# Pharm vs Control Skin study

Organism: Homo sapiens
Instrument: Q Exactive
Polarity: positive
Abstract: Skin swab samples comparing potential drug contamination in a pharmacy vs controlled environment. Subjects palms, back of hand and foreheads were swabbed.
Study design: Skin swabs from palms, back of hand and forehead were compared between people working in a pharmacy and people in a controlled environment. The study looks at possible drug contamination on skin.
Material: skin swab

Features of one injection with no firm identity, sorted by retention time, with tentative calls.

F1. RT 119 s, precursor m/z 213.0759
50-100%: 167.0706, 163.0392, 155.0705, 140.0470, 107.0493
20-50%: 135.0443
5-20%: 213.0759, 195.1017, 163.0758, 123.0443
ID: Tentatively Danielone, COc1cc(C(=O)CO)cc(OC)c1O (C10H12O5, [M+H]+). Confidence 0.67.
Structure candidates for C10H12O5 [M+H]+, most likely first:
Danielone, COc1cc(C(=O)CO)cc(OC)c1O: 67%
not listed: 33%

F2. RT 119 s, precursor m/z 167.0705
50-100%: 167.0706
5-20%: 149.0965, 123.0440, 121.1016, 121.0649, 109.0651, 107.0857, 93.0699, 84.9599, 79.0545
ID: Assigned ions: 123.0440 C7H7O2+, 109.0651 C7H9O+, 79.0545 C6H7+. Likely formula C9H10O3 ([M+H]+, ion C9H11O3+). Confidence 0.83.

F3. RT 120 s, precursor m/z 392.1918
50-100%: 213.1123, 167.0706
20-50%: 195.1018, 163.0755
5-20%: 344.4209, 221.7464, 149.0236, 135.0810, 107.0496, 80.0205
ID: Tentatively Dihydrosyringin, COc1cc(CCCO)cc(OC)c1OC1OC(CO)C(O)C(O)C1O or a related isomer (C17H26O9, [M+NH4]+). Class: Organooxygen compounds. Confidence 0.60.
Structure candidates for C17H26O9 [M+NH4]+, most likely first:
Dihydrosyringin, COc1cc(CCCO)cc(OC)c1OC1OC(CO)C(O)C(O)C1O: 60%
not listed: 40%

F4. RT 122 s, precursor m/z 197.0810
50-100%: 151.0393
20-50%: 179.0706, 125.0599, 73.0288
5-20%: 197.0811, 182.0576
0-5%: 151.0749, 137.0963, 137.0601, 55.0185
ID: Tentatively beta-Hydroxypropiovanillone, COc1cc(C(=O)CCO)ccc1O (C10H12O4, [M+H]+). Confidence 0.58.
Structure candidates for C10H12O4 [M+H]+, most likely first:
beta-Hydroxypropiovanillone, COc1cc(C(=O)CCO)ccc1O: 58%
3-hydroxy-1-(3-hydroxy-4-methoxyphenyl)propan-1-one, COc1ccc(C(=O)CCO)cc1O: 3%
not listed: 39%

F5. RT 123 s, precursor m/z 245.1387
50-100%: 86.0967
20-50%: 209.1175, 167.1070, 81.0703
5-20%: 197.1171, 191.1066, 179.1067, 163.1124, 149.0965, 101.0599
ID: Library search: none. Formula: undetermined. Losses from the precursor: 2 H2O to 209.1175, 3 H2O to 191.1066. Small ions: 167.1070 C10H15O2+, 86.0967 C5H12N+, 81.0703 C6H9+. Possible markers: 86.0967 (leucine or isoleucine immonium).

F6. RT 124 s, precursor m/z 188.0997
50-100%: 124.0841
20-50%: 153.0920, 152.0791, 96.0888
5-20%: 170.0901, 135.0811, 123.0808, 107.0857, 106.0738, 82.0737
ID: Ion formula probably C9H15O4+. The selected precursor is its M+1 isotope peak.

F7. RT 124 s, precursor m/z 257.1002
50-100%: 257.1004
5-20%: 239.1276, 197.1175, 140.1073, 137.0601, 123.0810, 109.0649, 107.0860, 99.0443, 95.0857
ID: Likely formula C10H18O6 ([M+Na]+, ion C10H18NaO6+). Another ion of the same compound would help confirm this. Confidence 0.88.

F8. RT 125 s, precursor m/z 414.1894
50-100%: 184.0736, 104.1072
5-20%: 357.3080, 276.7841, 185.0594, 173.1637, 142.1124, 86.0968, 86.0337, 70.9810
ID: A weak lead: LPC 8:1;O2, C16H32NO9P, [M+H]+. Confidence 0.66.

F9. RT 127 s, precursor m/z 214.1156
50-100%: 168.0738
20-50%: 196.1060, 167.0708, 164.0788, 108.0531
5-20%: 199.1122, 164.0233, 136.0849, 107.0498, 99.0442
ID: The ion is C11H17O4+. The selected precursor is its M+1 isotope peak.

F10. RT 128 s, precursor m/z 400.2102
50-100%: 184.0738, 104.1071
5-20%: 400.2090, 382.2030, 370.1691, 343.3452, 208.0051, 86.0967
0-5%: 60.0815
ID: A weak lead: LPC 8:0;O, C16H34NO8P, [M+H]+. Confidence 0.61.

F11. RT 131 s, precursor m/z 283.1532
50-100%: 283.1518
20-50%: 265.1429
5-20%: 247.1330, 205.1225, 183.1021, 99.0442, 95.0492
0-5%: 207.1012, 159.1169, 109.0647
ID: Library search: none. Formula: undetermined. Losses from the precursor: H2O to 265.1429, 2 H2O to 247.1330. Small ions: 109.0647 C7H9O+, 99.0442 C5H7O2+, 95.0492 C6H7O+.

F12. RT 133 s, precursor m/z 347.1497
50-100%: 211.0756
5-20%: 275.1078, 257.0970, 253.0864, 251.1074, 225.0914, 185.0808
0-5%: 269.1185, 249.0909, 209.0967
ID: Tentatively Oc1ccc2cc1-c1cc(ccc1O)CC(O)C(O)CC(O)C(O)C2 or a related isomer (C19H22O6, [M+H]+). Confidence 0.50.
Structure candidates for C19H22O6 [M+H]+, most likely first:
Oc1ccc2cc1-c1cc(ccc1O)CC(O)C(O)CC(O)C(O)C2: 35%
Oc1ccc2cc1-c1cc(ccc1O)CC(O)C(O)C(O)CC(O)C2: 11%
not listed: 54%

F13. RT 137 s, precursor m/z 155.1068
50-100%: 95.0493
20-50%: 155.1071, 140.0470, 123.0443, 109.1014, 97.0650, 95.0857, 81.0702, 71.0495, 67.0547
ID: Likely formula C9H14O2 ([M+H]+, ion C9H15O2+). Confidence 0.82.

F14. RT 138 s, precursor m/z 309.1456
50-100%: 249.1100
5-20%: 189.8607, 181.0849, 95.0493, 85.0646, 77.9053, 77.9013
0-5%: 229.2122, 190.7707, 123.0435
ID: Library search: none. Formula: undetermined. Small ions: 95.0493 C6H7O+, 85.0646 C5H9O+.

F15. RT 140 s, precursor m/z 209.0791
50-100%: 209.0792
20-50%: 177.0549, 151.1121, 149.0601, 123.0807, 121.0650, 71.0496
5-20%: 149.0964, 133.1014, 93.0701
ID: Ion formula probably C9H14NaO4+. Another ion of the same compound would help confirm this. Confidence 0.79.

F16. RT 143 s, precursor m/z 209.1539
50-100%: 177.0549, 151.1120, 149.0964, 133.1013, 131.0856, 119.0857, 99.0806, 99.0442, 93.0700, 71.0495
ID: Likely formula C13H20O2 ([M+H]+, ion C13H21O2+). Confidence 0.90.

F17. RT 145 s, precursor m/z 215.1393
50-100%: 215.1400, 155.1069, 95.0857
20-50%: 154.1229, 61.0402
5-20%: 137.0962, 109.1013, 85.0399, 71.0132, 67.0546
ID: Assigned ions: 155.1069 C9H15O2+, 154.1229 C9H16NO+, 95.0857 C7H11+. Tentatively Dethiobiotin, CC1NC(=O)NC1CCCCCC(=O)O (C10H18N2O3, [M+H]+). Confidence 0.58.
Structure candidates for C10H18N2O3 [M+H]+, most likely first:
Dethiobiotin, CC1NC(=O)NC1CCCCCC(=O)O: 58%
not listed: 42%

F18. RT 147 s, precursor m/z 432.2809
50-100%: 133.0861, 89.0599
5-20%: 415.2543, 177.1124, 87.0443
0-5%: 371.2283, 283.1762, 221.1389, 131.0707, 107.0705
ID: Likely Nonaethylene glycol, OCCOCCOCCOCCOCCOCCOCCOCCOCCO (C18H38O10, [M+NH4]+). Class: Organooxygen compounds. Confidence 0.88.
Structure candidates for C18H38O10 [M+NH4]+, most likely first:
Nonaethylene glycol, OCCOCCOCCOCCOCCOCCOCCOCCOCCO: 88%
not listed: 12%

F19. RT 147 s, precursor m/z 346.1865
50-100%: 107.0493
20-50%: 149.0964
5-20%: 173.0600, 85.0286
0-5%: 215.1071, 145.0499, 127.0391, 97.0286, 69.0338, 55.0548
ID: [M+NH4]+ of C16H24O7; probably Rhododendrin, CC(CCc1ccc(O)cc1)OC1OC(CO)C(O)C(O)C1O or a near isomer. Class: Fatty Acyls. Confidence 0.70.
Structure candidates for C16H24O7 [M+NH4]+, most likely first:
Rhododendrin, CC(CCc1ccc(O)cc1)OC1OC(CO)C(O)C(O)C1O: 70%
CC(O)CCc1ccc(OC2OC(CO)C(O)C(O)C2O)cc1: 6%
not listed: 24%

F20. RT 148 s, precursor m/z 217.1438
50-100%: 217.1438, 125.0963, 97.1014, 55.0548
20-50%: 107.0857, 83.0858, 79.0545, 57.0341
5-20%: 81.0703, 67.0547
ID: Fragment formulas: 97.1014 C7H13+, 55.0548 C4H7+. A weak lead: MG 8:0;O, C11H22O5, [M+H-H2O]+. Confidence 0.67.

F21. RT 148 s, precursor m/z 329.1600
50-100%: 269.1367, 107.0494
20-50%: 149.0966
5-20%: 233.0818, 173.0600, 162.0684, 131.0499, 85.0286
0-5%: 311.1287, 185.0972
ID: Fragment formulas: 173.0600 C11H9O2+, 149.0966 C10H13O+, 107.0494 C7H7O+, 85.0286 C4H5O2+. Tentatively Rhododendrin, CC(CCc1ccc(O)cc1)OC1OC(CO)C(O)C(O)C1O or a related isomer (C16H24O7, [M+H]+). Confidence 0.51.
Structure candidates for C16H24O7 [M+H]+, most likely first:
Rhododendrin, CC(CCc1ccc(O)cc1)OC1OC(CO)C(O)C(O)C1O: 38%
CC(O)CCc1ccc(OC2OC(CO)C(O)C(O)C2O)cc1: 6%
not listed: 56%

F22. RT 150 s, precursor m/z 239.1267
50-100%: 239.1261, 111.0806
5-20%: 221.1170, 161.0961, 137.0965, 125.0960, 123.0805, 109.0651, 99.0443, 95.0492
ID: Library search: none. Formula: undetermined. Losses from the precursor: H2O to 221.1170. Small ions: 123.0805 C8H11O+, 111.0806 C7H11O+, 95.0492 C6H7O+.

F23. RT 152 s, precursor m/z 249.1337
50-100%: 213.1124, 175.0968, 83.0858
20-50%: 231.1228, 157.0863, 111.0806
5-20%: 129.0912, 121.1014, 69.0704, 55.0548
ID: Fragment formulas: 231.1228 C11H19O5+, 213.1124 C11H17O4+, 175.0968 C8H15O4+, 157.0863 C8H13O3+, 111.0806 C7H11O+, 83.0858 C6H11+. A weak lead: MG 8:1;O2, C11H20O6, [M+H]+. Confidence 0.57.

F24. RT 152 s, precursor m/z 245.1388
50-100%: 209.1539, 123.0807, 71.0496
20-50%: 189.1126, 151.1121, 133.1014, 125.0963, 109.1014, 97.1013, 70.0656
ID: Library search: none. Formula: undetermined. Small ions: 123.0807 C8H11O+, 109.1014 C8H13+, 71.0496 C4H7O+.

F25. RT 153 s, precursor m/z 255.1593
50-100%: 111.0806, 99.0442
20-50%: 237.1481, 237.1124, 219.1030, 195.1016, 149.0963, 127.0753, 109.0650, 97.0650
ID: Likely formula C14H22O4 ([M+H]+, ion C14H23O4+). Confidence 0.75.

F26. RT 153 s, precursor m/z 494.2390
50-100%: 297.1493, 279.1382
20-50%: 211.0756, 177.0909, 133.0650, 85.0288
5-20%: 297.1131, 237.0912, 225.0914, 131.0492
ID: Main product ions: 297.1493 C19H21O3+, 133.0650 C9H9O+, 85.0288 C4H5O2+. Likely formula C25H32O9 ([M+NH4]+, ion C25H36NO9+). Class: Lignan glycosides. Confidence 0.99.
Structure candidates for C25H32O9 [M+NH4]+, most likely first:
OCC1OC(Oc2ccc3cc2Oc2ccc(cc2)CCC(O)CC(O)CC3)C(O)C(O)C1O (in silico): 10%
not listed: 90%

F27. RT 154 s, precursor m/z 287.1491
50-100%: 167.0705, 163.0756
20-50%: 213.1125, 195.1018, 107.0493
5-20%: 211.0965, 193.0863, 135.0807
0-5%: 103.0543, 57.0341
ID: Tentatively COc1cc(CCCO)cc(OC)c1OC(CO)CO (C14H22O6, [M+H]+). Class: Benzene and substituted derivatives. Confidence 0.67.
Structure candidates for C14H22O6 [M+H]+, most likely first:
COc1cc(CCCO)cc(OC)c1OC(CO)CO: 67%
not listed: 33%

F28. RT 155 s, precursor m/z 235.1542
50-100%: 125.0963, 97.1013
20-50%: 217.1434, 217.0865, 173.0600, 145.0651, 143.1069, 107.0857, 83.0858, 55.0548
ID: A weak lead: MG 8:0;O, C11H22O5, [M+H]+. Confidence 0.85.

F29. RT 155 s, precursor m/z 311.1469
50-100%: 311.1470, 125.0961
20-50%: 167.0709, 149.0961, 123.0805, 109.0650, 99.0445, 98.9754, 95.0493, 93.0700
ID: Likely formula C14H24O6 ([M+Na]+, ion C14H24NaO6+). A better scan would help confirm this. Confidence 0.86.

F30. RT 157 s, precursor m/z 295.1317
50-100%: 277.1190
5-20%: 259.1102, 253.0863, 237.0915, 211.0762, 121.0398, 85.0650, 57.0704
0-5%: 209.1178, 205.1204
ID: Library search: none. Formula: undetermined. Small ions: 85.0650 C5H9O+, 57.0704 C4H9+.

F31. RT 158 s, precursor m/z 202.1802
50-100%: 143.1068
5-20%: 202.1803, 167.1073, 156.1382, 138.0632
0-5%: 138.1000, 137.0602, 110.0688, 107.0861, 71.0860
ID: Fragment formulas: 156.1382 C9H18NO+, 143.1068 C8H15O2+. Tentatively Hexanoylcholine, CCCCCC(=O)OCC[N+](C)(C)C (C11H24NO2, [M]+). Confidence 0.69.
Structure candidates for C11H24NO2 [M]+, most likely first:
Hexanoylcholine, CCCCCC(=O)OCC[N+](C)(C)C: 69%
not listed: 31%

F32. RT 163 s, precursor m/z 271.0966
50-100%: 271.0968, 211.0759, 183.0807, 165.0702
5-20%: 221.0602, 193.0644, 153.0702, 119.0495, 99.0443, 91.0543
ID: Fragments: 221.0602 C15H9O2+, 211.0759 C14H11O2+, 183.0807 C13H11O+, 165.0702 C13H9+. Tentatively COc1cc(C=Cc2ccc(O)c(C=O)c2)ccc1O or a related isomer (C16H14O4, [M+H]+). Class: Stilbenes. Confidence 0.50.
Structure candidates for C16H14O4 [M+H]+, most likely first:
COc1cc(C=Cc2ccc(O)c(C=O)c2)ccc1O: 12%
COc1cc(C=Cc2ccc(O)cc2)cc(C=O)c1O (in silico): 5%
not listed: 83%

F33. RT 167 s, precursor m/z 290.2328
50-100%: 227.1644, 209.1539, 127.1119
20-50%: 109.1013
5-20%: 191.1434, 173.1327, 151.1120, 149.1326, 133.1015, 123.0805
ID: Ion formula probably C15H32NO4+. Confidence 0.85.

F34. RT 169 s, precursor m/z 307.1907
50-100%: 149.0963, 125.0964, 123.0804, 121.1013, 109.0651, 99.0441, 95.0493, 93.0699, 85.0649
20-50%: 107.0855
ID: Ion formula probably C18H27O4+. Another ion of the same compound would help confirm this. Confidence 0.90.
